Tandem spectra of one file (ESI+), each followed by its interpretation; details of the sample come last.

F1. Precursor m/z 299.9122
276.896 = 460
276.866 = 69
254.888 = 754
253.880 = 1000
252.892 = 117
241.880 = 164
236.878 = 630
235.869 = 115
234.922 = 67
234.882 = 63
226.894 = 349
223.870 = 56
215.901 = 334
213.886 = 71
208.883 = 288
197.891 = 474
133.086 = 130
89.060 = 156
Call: Reads as inorganic or metal-containing ion. Elutes at 374 s.

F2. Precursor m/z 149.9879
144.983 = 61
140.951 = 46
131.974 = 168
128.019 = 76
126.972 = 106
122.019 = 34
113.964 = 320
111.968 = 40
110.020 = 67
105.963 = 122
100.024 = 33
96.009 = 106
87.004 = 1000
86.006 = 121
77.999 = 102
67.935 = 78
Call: Reads as inorganic or metal-containing ion. A better scan would help confirm this. Elutes at 377 s.

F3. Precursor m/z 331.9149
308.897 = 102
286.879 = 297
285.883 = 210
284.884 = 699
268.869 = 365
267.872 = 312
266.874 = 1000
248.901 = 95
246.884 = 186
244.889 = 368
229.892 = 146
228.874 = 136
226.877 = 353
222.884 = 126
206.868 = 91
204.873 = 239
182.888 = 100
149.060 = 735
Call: Reads as inorganic or metal-containing ion. Elutes at 379 s.

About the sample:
MS platform: Q Exactive
Sample: run type: blank
Project: SEED - Fpr1
